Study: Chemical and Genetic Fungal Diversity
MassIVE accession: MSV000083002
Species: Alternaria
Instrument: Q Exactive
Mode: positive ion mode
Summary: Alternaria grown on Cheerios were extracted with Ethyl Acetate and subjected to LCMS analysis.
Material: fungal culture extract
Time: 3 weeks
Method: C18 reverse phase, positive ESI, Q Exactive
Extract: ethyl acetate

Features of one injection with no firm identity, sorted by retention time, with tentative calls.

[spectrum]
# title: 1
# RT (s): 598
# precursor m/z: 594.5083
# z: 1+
  55.0546 (11.4) [C4H7+]
  57.0702 (16.0) [C4H9+]
  58.0655 (11.4)
  67.0544 (60.6) [C5H7+]
  69.0701 (39.8) [C5H9+]
  71.0857 (14.1) [C5H11+]
  81.0700 (100.0) [C6H9+]
  83.0856 (33.0) [C6H11+]
  93.0701 (19.0) [C7H9+]
  95.0856 (91.7) [C7H11+]
  97.1013 (31.6) [C7H13+]
  105.0699 (12.1) [C8H9+]
  107.0855 (19.7) [C8H11+]
  109.1013 (70.4) [C8H13+]
  111.1172 (15.0) [C8H15+]
  114.0550 (28.1)
  121.1015 (24.8)
  123.1169 (45.0) [C9H15+]
  133.1010 (19.8) [C10H13+]
  135.1170 (19.5) [C10H15+]
  137.1327 (15.0) [C10H17+]
  147.1174 (17.7) [C11H15+]
  149.1324 (14.0) [C11H17+]
  157.0977 (12.6)
  161.1324 (15.0) [C12H17+]
  194.1178 (47.1) [C11H16NO2+]
  245.2260 (12.0) [C18H29+]
  261.2207 (12.3) [C18H29O+]
  263.2371 (18.6) [C18H31O+]
  276.2681 (15.9) [C19H34N+]
  277.2737 (14.0)
  279.2320 (45.1) [C18H31O2+]
  299.2577 (12.1) [C18H35O3+]
  453.3072 (26.0)
  481.3018 (22.1)
  559.4658 (13.7)
Result: Tentative composition C36H68NO5+. (p = 0.88)

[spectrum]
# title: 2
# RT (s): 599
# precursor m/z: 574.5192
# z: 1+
  55.0546 (9.6) [C4H7+]
  56.0498 (10.7) [C3H6N+]
  57.0702 (12.3) [C4H9+]
  60.0447 (8.3) [C2H6NO+]
  67.0544 (16.1) [C5H7+]
  69.0700 (30.0) [C5H9+]
  71.0857 (10.0) [C5H11+]
  79.0543 (13.5) [C6H7+]
  81.0700 (27.3) [C6H9+]
  83.0856 (21.6) [C6H11+]
  91.0543 (8.0) [C7H7+]
  93.0700 (12.3) [C7H9+]
  95.0856 (30.8) [C7H11+]
  96.0809 (10.7) [C6H10N+]
  97.1013 (18.0) [C7H13+]
  105.0700 (15.7) [C8H9+]
  107.0857 (11.6) [C8H11+]
  108.0812 (8.6) [C7H10N+]
  109.1013 (15.1) [C8H13+]
  111.1169 (7.4) [C8H15+]
  119.0858 (12.5) [C9H11+]
  121.1013 (10.6)
  133.1013 (15.7) [C10H13+]
  135.1171 (7.7) [C10H15+]
  147.1169 (14.0) [C11H15+]
  161.1324 (7.5) [C12H17+]
  259.2422 (22.9) [C19H31+]
  276.2687 (100.0) [C19H34N+]
  280.2636 (64.2) [C18H34NO+]
  294.2792 (16.2) [C19H36NO+]
  376.3213 (15.6) [C24H42NO2+]
  510.5030 (11.4) [C36H64N+]
  526.4986 (7.6) [C36H64NO+]
  538.4995 (22.1) [C37H64NO+]
  556.5082 (30.9) [C37H66NO2+]
  574.5226 (9.5) [precursor]
Result: Likely the lipid Cer 37:4;O2 (C37H67NO3, [M+H]+). (p = 0.79)

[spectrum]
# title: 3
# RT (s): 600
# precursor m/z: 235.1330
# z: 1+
  83.0492 (2.7) [C5H7O+]
  95.0855 (3.5) [C7H11+]
  105.0699 (4.2) [C8H9+]
  117.0698 (2.0) [C9H9+]
  119.0857 (6.0) [C9H11+]
  123.0803 (3.6) [C8H11O+]
  129.0701 (2.2) [C10H9+]
  131.0855 (5.2) [C10H11+]
  133.1015 (4.0) [C10H13+]
  139.0391 (9.4) [C7H7O3+]
  142.0778 (4.8) [C11H10+•]
  144.0934 (3.9) [C11H12+•]
  147.0805 (4.0) [C10H11O+]
  147.1170 (7.9) [C11H15+]
  151.0753 (2.2) [C9H11O2+]
  151.1114 (2.2) [C10H15O+]
  157.1014 (11.5) [C12H13+]
  159.1169 (13.3) [C12H15+]
  161.0962 (8.1) [C11H13O+]
  175.0756 (6.6) [C11H11O2+]
  175.1118 (15.3) [C12H15O+]
  176.1197 (5.3) [C12H16O+•]
  179.1064 (4.7) [C11H15O2+]
  185.0603 (2.8)
  185.0963 (9.9) [C13H13O+]
  189.0914 (7.2) [C12H13O2+]
  189.1275 (11.7) [C13H17O+]
  191.0703 (9.1) [C11H11O3+]
  191.1431 (5.4) [C13H19O+]
  193.1225 (6.8) [C12H17O2+]
  195.0654 (3.6)
  203.1068 (9.8) [C13H15O2+]
  207.1385 (4.6) [C13H19O2+]
  217.0861 (19.0)
  217.1194 (3.1)
  235.1327 (100.0) [precursor]
Result: C14H19O3+; most likely C14H18O3 as [M+H]+. No structure assigned. Likely class: Pyrans. (p = 0.89).
Candidates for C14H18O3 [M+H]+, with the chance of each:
  Phomenin B, CC=C(C)C=C(C)c1cc(OC)c(C)c(=O)o1 (0.28)
  CC=C(C)C=C(C)c1oc(=O)cc(OC)c1C (0.14)
  CCC=C(C)C=Cc1cc(OC)c(C)c(=O)o1 (0.04)
  not listed (0.54)

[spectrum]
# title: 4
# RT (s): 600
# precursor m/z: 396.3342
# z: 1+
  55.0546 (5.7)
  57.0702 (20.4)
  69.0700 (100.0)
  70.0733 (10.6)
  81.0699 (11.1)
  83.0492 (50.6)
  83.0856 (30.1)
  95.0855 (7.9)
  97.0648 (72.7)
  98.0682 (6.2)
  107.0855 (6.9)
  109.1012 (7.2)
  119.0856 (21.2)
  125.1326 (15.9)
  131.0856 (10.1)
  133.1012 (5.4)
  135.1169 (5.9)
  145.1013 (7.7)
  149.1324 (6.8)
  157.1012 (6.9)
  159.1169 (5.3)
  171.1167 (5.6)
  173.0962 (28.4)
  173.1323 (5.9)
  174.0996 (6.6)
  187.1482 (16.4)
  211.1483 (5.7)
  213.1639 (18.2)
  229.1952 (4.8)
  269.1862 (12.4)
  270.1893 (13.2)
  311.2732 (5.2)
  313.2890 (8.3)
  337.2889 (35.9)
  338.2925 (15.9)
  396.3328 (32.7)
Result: By mass alone: 173.1323 C13H17+, 171.1167 C13H15+, 159.1169 C12H15+, 157.1012 C12H13+, 149.1324 C11H17+, 145.1013 C11H13+, 135.1169 C10H15+, 133.1012 C10H13+, 131.0856 C10H11+, 125.1326 C9H17+, 119.0856 C9H11+, 109.1012 C8H13+, 107.0855 C8H11+, 97.0648 C6H9O+, 95.0855 C7H11+, 83.0856 C6H11+, 83.0492 C5H7O+, 81.0699 C6H9+, 69.0700 C5H9+, 57.0702 C4H9+, 55.0546 C4H7+.

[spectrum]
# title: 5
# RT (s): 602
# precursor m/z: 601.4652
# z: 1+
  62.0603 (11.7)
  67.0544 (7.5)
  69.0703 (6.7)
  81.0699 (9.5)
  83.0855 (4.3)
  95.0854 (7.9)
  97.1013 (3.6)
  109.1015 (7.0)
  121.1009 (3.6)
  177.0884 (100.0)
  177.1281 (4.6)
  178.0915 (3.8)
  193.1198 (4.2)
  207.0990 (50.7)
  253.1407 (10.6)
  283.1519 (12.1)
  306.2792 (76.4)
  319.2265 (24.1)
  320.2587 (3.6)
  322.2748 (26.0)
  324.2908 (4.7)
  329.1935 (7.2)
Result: By mass alone: 109.1015 C8H13+, 95.0854 C7H11+, 81.0699 C6H9+, 69.0703 C5H9+, 67.0544 C5H7+, 62.0603 C2H8NO+.

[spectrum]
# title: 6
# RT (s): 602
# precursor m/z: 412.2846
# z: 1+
  69.0700 (3.8)
  95.0856 (4.4) [C7H11+]
  97.0648 (4.0) [C6H9O+]
  109.1013 (4.4) [C8H13+]
  119.0856 (4.2) [C9H11+]
  121.1012 (3.1)
  140.0343 (3.6)
  143.0856 (8.6) [C11H11+]
  161.1327 (3.3)
  170.1177 (16.8) [C9H16NO2+]
  182.1177 (70.2) [C10H16NO2+]
  183.1208 (4.3)
  196.0968 (10.6) [C10H14NO3+]
  196.1334 (7.3) [C11H18NO2+]
  199.1484 (3.5)
  201.1640 (4.7) [C15H21+]
  213.1639 (14.7) [C16H21+]
  214.1075 (100.0)
  215.1109 (6.0)
  217.1951 (7.6) [C16H25+]
  224.1647 (6.9) [C13H22NO2+]
  225.1638 (9.9) [C17H21+]
  231.1744 (9.0) [C16H23O+]
  243.1746 (4.1) [C17H23O+]
  384.2902 (8.8) [C25H38NO2+]
  394.2739 (25.9) [C26H36NO2+]
  395.2773 (4.9)
  412.2846 (55.4) [precursor]
Result: The ion is C26H38NO3+. Likely class: Prenol lipids. (p = 0.99)

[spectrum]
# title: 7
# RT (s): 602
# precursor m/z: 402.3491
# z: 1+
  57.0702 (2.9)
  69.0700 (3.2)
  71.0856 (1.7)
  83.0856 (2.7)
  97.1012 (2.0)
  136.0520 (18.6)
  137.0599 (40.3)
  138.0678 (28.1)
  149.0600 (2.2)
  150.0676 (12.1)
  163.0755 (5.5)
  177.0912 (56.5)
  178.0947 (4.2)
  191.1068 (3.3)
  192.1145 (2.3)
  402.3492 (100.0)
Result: By mass alone: 137.0599 C8H9O2+, 69.0700 C5H9+, 57.0702 C4H9+.

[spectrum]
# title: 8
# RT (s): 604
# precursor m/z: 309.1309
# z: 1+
  55.0547 (0.6) [C4H7+]
  59.0495 (3.2) [C3H7O+]
  67.0545 (1.1) [C5H7+]
  69.0700 (1.2) [C5H9+]
  70.0539 (0.9)
  81.0699 (3.4) [C6H9+]
  83.0855 (1.0) [C6H11+]
  93.0702 (1.2) [C7H9+]
  95.0855 (3.0) [C7H11+]
  107.0853 (1.8) [C8H11+]
  109.1012 (1.5) [C8H13+]
  119.0856 (1.1) [C9H11+]
  121.1012 (1.3)
  131.0857 (1.2) [C10H11+]
  133.1013 (1.4) [C10H13+]
  135.1167 (1.3) [C10H15+]
  136.0621 (1.3)
  145.1015 (2.4) [C11H13+]
  147.1169 (1.5) [C11H15+]
  157.1017 (1.0) [C12H13+]
  159.1173 (2.5) [C12H15+]
  161.1321 (0.6) [C12H17+]
  168.0781 (4.9) [C9H12O3+•]
  171.1173 (0.5) [C13H15+]
  173.1323 (1.0) [C13H17+]
  185.1325 (1.0)
  187.1485 (1.1)
  199.1485 (1.9)
  203.1066 (1.6) [C13H15O2+]
  213.1637 (0.6)
  253.1947 (1.5)
  265.1072 (11.0)
  266.1097 (1.6)
  269.1908 (1.7)
  292.2278 (1.0)
  309.1309 (100.0) [precursor]
Result: C14H22NaO6+; most likely C14H22O6 as [M+Na]+. No structure assigned. This scan alone may not settle the call. (p = 0.70)

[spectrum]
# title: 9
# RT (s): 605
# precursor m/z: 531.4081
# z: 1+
  57.0703 (26.7) [C4H9+]
  69.0701 (6.7) [C5H9+]
  71.0857 (26.0) [C5H11+]
  73.0285 (25.0) [C3H5O2+]
  77.0058 (4.1) [C2H5OS+]
  83.0856 (5.3) [C6H11+]
  85.1013 (17.2) [C6H13+]
  97.1013 (8.8) [C7H13+]
  105.0007 (100.0) [C3H5O2S+]
  107.0493 (4.9) [C7H7O+]
  111.1170 (4.9) [C8H15+]
  123.0110 (5.7) [C3H7O3S+]
  146.0270 (6.0)
  345.2095 (6.9) [C18H33O4S+]
  531.4050 (3.0) [precursor]
Result: Likely CCCCCCCCCCCCOC(=O)CCSCCC(=O)OCCCCCCC(O)CCCCC or a close isomer (C30H58O5S, [M+H]+). Likely class: Carboxylic acids and derivatives. (p = 0.87).
Candidates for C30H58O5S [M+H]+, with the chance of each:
  Didodecyl 3,3'-sulphinylbispropionate, CCCCCCCCCCCCOC(=O)CC[S+]([O-])CCC(=O)OCCCCCCCCCCCC (0.30)
  CCCCCCCCCCCCOC(=O)CCSCCC(=O)OCCCCCCC(O)CCCCC (0.05)
  CCCCCCCCCCCCOC(=O)CCSCC(O)C(=O)OCCCCCCCCCCCC (0.04)
  CC(C)CCCCCCCCCOC(=O)CC[S+]([O-])CCC(=O)OCCCCCCCCCC(C)C (in silico) (0.03)
  CCCCCCCCCCCCOC(=O)CCSCCC(=O)OCCCCCCCCCCCCO (in silico) (0.03)
  not listed (0.55)

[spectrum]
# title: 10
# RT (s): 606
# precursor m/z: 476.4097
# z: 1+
  57.0702 (15.0) [C4H9+]
  69.0702 (10.7) [C5H9+]
  71.0857 (18.1) [C5H11+]
  81.0700 (8.3) [C6H9+]
  83.0856 (8.5) [C6H11+]
  85.1012 (13.3) [C6H13+]
  95.0857 (6.1) [C7H11+]
  97.1014 (4.6) [C7H13+]
  109.1013 (5.8) [C8H13+]
  111.1168 (4.1) [C8H15+]
  151.0754 (17.9) [C9H11O2+]
  165.0547 (7.7) [C9H9O3+]
  165.0910 (9.4) [C10H13O2+]
  167.0704 (100.0) [C9H11O3+]
  168.0740 (4.0)
  177.0909 (6.7) [C11H13O2+]
  179.0707 (5.3) [C10H11O3+]
  179.1068 (3.6)
  181.0860 (4.4) [C10H13O3+]
  189.0918 (4.4) [C12H13O2+]
  193.0862 (12.7) [C11H13O3+]
  203.1075 (6.7) [C13H15O2+]
  207.1013 (15.5) [C12H15O3+]
  217.1224 (4.5) [C14H17O2+]
  221.1174 (9.1) [C13H17O3+]
  235.1324 (3.5)
  413.3404 (5.3) [C28H45O2+]
  431.3521 (96.9) [C28H47O3+]
  432.3562 (19.9)
  433.3571 (5.7)
  434.3647 (3.5)
Result: Tentative composition C30H54NO3+. This spectrum alone may not be enough to confirm it. (p = 0.67)

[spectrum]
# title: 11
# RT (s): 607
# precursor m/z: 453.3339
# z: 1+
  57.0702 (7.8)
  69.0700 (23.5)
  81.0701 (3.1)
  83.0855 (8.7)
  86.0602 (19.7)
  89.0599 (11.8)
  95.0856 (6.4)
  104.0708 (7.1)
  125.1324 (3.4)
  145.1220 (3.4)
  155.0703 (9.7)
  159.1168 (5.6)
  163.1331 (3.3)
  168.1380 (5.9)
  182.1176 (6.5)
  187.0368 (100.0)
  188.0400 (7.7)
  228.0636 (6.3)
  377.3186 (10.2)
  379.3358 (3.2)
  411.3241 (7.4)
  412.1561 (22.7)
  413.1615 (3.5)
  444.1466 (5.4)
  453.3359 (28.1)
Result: By mass alone: 168.1380 C10H18NO+, 159.1168 C12H15+, 155.0703 C8H11O3+, 104.0708 C4H10NO2+, 95.0856 C7H11+, 89.0599 C4H9O2+, 86.0602 C4H8NO+, 83.0855 C6H11+, 69.0700 C5H9+, 57.0702 C4H9+.

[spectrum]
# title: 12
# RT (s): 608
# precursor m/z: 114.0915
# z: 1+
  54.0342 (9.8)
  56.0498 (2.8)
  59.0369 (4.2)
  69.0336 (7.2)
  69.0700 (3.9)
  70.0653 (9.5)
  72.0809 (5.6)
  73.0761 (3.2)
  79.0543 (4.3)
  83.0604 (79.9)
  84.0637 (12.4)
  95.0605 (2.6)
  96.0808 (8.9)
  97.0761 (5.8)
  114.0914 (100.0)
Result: The ion is C6H12NO+.

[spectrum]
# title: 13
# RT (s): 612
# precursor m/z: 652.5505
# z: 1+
  55.0547 (11.3) [C4H7+]
  57.0702 (16.0) [C4H9+]
  67.0544 (39.7) [C5H7+]
  69.0701 (26.3) [C5H9+]
  69.9404 (11.2)
  71.0856 (17.9) [C5H11+]
  79.0545 (17.6) [C6H7+]
  81.0700 (67.6) [C6H9+]
  83.0856 (25.2) [C6H11+]
  93.0699 (26.5) [C7H9+]
  95.0856 (61.0) [C7H11+]
  97.1014 (20.2) [C7H13+]
  99.0806 (17.6) [C6H11O+]
  105.0702 (10.0) [C8H9+]
  107.0857 (28.8) [C8H11+]
  109.1015 (30.2) [C8H13+]
  119.0854 (17.5) [C9H11+]
  121.1012 (33.1)
  123.1169 (15.6) [C9H15+]
  131.0856 (10.2) [C10H11+]
  133.1015 (10.8) [C10H13+]
  135.1171 (27.5) [C10H15+]
  147.1173 (13.7) [C11H15+]
  149.1326 (20.0) [C11H17+]
  161.1328 (12.5) [C12H17+]
  163.1482 (18.2) [C12H19+]
  173.1321 (12.3) [C13H17+]
  243.2111 (31.3) [C18H27+]
  261.2216 (49.1) [C18H29O+]
  335.2583 (61.1) [C21H35O3+]
  337.2741 (22.8) [C21H37O3+]
  338.2779 (13.1)
  339.2891 (100.0) [C21H39O3+]
  340.2917 (13.4)
  599.5042 (22.6) [C39H67O4+]
  617.5103 (28.0)
Result: Tentative composition C39H74NO6+.

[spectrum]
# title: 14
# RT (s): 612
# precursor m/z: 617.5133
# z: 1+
  55.0546 (6.0) [C4H7+]
  57.0702 (7.4) [C4H9+]
  67.0544 (19.8) [C5H7+]
  69.0700 (12.9) [C5H9+]
  71.0857 (6.2) [C5H11+]
  79.0543 (6.9) [C6H7+]
  81.0700 (29.8) [C6H9+]
  83.0856 (11.9) [C6H11+]
  93.0700 (14.2) [C7H9+]
  95.0856 (31.0) [C7H11+]
  97.1012 (10.5) [C7H13+]
  105.0699 (5.6) [C8H9+]
  107.0856 (11.7) [C8H11+]
  109.1012 (17.6) [C8H13+]
  119.0856 (7.4) [C9H11+]
  121.1013 (16.8)
  123.1169 (9.2) [C9H15+]
  131.0856 (5.4) [C10H11+]
  133.1013 (5.9) [C10H13+]
  135.1170 (13.0) [C10H15+]
  137.1326 (6.6) [C10H17+]
  145.1015 (5.8) [C11H13+]
  147.1168 (5.3) [C11H15+]
  149.1326 (8.9) [C11H17+]
  159.1169 (5.7) [C12H15+]
  161.1327 (4.4) [C12H17+]
  163.1483 (6.7) [C12H19+]
  173.1326 (5.8) [C13H17+]
  187.1485 (4.3) [C14H19+]
  243.2107 (6.0) [C18H27+]
  261.2215 (16.0) [C18H29O+]
  335.2580 (11.7) [C21H35O3+]
  339.2896 (15.9) [C21H39O3+]
  525.4664 (6.4) [C36H61O2+]
  599.5035 (15.5) [C39H67O4+]
  617.5133 (100.0) [precursor]
Result: Tentative composition C39H69O5+. (p = 0.70)

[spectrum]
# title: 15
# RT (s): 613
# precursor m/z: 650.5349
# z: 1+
  55.0546 (18.0) [C4H7+]
  57.0339 (11.4) [C3H5O+]
  67.0544 (68.6) [C5H7+]
  69.0700 (41.8) [C5H9+]
  71.0857 (33.8) [C5H11+]
  79.0543 (18.6) [C6H7+]
  81.0700 (92.1) [C6H9+]
  83.0856 (28.6) [C6H11+]
  91.0542 (12.0) [C7H7+]
  93.0700 (35.2) [C7H9+]
  95.0856 (82.2) [C7H11+]
  97.1013 (21.1) [C7H13+]
  99.0806 (29.9) [C6H11O+]
  105.0700 (13.1) [C8H9+]
  107.0857 (28.1) [C8H11+]
  109.1013 (43.8) [C8H13+]
  119.0857 (16.8) [C9H11+]
  121.1013 (28.1)
  123.1169 (20.1) [C9H15+]
  133.1012 (16.1) [C10H13+]
  135.1170 (28.3) [C10H15+]
  145.1014 (10.6) [C11H13+]
  147.1169 (26.8) [C11H15+]
  149.1325 (18.3) [C11H17+]
  153.1277 (11.4) [C10H17O+]
  161.1325 (12.6) [C12H17+]
  163.1482 (14.8) [C12H19+]
  173.1329 (10.9) [C13H17+]
  243.2109 (14.4) [C18H27+]
  261.2215 (24.0) [C18H29O+]
  279.2321 (25.8) [C18H31O2+]
  337.2740 (100.0) [C21H37O3+]
  338.2775 (13.9)
  353.2687 (34.0) [C21H37O4+]
  615.4980 (32.9) [C39H67O5+]
  616.5034 (10.0)
Result: Tentative composition C39H72NO6+.
